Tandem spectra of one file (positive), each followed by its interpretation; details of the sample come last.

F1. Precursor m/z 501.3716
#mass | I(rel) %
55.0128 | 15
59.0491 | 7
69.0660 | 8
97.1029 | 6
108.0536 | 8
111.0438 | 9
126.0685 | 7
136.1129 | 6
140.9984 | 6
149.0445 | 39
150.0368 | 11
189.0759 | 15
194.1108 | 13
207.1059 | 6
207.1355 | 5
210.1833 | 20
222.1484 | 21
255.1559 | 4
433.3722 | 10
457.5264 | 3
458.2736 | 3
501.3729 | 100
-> Low-mass fragments fit 136.1129 C9H14N+, 59.0491 C3H7O+. It comes off at 2.8 min.

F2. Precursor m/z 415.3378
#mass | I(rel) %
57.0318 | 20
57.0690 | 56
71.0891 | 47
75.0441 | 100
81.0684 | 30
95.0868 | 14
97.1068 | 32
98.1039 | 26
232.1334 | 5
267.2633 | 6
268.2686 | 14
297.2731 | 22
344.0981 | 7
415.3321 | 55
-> Low-mass fragments fit 95.0868 C7H11+, 75.0441 C3H7O2+, 57.0690 C4H9+, 57.0318 C3H5O+. It comes off at 2.9 min.

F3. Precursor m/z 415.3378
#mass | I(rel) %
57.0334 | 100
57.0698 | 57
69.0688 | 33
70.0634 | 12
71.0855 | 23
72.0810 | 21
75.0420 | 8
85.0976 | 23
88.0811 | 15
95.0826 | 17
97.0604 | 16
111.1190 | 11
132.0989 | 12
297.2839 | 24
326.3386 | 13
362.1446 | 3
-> Low-mass fragments fit 72.0810 C4H10N+, 71.0855 C5H11+, 70.0634 C4H8N+, 69.0688 C5H9+, 57.0698 C4H9+, 57.0334 C3H5O+. It comes off at 2.9 min.

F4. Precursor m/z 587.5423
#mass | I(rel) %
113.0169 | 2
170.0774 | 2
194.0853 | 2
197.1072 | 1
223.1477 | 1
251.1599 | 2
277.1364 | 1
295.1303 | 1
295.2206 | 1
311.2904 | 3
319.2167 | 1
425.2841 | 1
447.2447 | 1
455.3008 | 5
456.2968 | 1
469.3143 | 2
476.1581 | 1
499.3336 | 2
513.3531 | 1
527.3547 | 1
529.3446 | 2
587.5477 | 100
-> Best ion formula, uncertain: C36H72N2NaO2+. This ion alone may not settle the call. It comes off at 2.9 min.

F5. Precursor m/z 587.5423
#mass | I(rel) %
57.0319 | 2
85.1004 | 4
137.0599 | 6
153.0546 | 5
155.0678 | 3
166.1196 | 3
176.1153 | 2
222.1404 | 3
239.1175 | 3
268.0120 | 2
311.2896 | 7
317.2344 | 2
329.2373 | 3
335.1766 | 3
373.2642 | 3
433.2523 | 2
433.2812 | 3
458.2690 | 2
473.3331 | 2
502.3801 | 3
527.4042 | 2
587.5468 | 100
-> Best ion formula, uncertain: C36H72N2NaO2+. This ion alone may not settle the call. It comes off at 2.9 min.

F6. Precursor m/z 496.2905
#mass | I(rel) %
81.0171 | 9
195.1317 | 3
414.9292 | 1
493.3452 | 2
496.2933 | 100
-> Best ion formula, uncertain: C28H44NNaO3P+. This ion alone may not settle the call. It comes off at 3.0 min.

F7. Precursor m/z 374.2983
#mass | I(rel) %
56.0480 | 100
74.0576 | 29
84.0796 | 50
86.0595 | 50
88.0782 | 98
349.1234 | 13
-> Low-mass fragments fit 86.0595 C4H8NO+, 84.0796 C5H10N+, 56.0480 C3H6N+. It comes off at 3.0 min.

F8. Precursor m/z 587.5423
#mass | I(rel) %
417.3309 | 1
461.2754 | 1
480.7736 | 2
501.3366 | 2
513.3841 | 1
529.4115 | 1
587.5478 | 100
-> The ion is C36H72N2NaO2+. This ion alone may not settle the call. It comes off at 3.0 min.

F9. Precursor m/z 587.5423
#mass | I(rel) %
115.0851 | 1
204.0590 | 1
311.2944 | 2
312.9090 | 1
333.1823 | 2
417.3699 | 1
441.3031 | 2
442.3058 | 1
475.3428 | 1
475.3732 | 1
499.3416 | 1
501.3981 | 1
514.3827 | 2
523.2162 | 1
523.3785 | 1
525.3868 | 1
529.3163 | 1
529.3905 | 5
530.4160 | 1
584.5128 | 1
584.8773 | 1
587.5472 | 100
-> Best ion formula, uncertain: C36H72N2NaO2+. This ion alone may not settle the call. It comes off at 3.0 min.

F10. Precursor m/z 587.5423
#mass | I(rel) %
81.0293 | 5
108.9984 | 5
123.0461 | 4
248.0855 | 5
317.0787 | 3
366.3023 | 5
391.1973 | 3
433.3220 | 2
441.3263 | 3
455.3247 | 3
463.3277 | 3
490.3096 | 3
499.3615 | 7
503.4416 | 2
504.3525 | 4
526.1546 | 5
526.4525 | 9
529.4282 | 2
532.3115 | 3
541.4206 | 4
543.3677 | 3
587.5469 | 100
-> The ion is C36H72N2NaO2+. This ion alone may not settle the call. It comes off at 3.0 min.

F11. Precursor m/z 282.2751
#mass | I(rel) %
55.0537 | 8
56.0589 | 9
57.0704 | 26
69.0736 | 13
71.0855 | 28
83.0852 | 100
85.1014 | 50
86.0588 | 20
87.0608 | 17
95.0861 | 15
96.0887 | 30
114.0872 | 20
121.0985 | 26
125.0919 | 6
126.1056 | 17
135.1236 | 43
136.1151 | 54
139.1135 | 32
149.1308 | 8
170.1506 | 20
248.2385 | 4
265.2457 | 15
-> The ion is C18H36NO+. A better scan would help confirm this. Much of the strong signal is not assigned to this ion. It comes off at 3.0 min.

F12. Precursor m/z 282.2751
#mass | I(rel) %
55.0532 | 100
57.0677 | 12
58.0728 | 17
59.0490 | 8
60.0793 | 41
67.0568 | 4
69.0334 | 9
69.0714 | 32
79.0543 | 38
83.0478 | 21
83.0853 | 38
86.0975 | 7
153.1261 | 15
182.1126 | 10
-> Best ion formula, uncertain: C18H36NO+. A better scan would help confirm this. Estimated probability 0.84. It comes off at 3.0 min.
Peak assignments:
  55.0532 C4H7+
  59.0490 C3H7O+
  60.0793 C3H10N+
  69.0334 C4H5O+
  79.0543 C6H7+
  83.0478 C5H7O+ (C13H29N lost)
  83.0853 C6H11+ (C12H25NO lost)
  86.0975 C5H12N+ (C13H24O lost)
  153.1261 C10H17O+ (C8H19N lost)

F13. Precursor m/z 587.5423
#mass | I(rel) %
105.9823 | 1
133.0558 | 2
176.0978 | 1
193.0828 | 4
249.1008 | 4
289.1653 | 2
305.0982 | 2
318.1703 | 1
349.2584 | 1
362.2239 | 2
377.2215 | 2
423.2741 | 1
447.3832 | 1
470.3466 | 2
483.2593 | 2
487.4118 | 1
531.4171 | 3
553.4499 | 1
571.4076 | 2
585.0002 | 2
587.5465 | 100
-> Best ion formula, uncertain: C36H72N2NaO2+. This ion alone may not settle the call. It comes off at 3.0 min.

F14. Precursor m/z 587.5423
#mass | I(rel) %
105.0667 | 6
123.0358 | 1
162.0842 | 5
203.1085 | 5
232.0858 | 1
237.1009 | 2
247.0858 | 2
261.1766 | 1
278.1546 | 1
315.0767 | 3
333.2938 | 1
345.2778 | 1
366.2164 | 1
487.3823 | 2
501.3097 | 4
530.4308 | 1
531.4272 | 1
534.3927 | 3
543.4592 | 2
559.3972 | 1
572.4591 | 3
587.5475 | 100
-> Best ion formula, uncertain: C36H72N2NaO2+. This ion alone may not settle the call. It comes off at 3.1 min.

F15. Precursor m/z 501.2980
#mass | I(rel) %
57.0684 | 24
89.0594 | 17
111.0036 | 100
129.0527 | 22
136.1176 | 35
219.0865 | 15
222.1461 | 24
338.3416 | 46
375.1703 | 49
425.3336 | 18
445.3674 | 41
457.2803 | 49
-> Low-mass fragments fit 89.0594 C4H9O2+, 57.0684 C4H9+. It comes off at 3.1 min.

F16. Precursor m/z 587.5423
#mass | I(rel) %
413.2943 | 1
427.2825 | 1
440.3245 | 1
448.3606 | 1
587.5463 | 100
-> The ion is C36H72N2NaO2+. This ion alone may not settle the call. It comes off at 3.1 min.

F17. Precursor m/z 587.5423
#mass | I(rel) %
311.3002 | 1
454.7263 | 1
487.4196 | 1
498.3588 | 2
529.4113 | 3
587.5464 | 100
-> The ion is C36H72N2NaO2+. This ion alone may not settle the call. It comes off at 3.1 min.

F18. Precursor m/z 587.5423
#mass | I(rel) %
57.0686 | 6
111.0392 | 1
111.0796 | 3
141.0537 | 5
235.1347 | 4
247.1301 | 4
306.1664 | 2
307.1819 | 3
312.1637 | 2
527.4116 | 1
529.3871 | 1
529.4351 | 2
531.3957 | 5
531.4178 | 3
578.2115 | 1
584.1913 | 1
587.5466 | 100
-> Best ion formula, uncertain: C36H72N2NaO2+. This ion alone may not settle the call. It comes off at 3.1 min.

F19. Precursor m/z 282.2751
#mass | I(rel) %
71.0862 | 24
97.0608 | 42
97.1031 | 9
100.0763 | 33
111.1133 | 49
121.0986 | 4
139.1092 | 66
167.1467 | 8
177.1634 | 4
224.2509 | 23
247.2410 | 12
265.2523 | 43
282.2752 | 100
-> Best ion formula, uncertain: C18H36NO+. A better scan would help confirm this. It comes off at 3.1 min.

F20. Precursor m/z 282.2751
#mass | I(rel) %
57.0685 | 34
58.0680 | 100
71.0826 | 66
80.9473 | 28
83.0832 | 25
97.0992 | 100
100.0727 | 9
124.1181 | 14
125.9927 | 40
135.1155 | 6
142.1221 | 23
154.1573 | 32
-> The ion is C18H36NO+. A better scan would help confirm this. Much of the strong signal is not assigned to this ion. It comes off at 3.1 min.

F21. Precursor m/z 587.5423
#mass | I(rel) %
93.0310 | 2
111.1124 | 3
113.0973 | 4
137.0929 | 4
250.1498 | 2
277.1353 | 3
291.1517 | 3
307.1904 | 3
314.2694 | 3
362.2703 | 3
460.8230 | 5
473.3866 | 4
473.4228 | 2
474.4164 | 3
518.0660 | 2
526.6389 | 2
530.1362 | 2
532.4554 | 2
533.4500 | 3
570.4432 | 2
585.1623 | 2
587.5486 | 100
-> The ion is C36H72N2NaO2+. This ion alone may not settle the call. It comes off at 3.1 min.

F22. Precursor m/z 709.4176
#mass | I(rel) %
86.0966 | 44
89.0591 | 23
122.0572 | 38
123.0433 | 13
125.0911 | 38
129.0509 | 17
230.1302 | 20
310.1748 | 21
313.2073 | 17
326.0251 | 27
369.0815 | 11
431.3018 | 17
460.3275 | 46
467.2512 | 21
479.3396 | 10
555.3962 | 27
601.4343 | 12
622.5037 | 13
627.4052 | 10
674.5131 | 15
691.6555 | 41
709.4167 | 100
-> Low-mass fragments fit 89.0591 C4H9O2+, 86.0966 C5H12N+. It comes off at 3.1 min.

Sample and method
Source: Antarctic bacteria
Acquired on: Agilent QTOF
Study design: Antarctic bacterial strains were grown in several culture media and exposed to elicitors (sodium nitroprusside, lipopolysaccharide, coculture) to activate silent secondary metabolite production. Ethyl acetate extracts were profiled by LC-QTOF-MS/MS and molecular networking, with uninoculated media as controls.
Medium: M1
Treatment: sodium nitroprusside (SNP)
Title: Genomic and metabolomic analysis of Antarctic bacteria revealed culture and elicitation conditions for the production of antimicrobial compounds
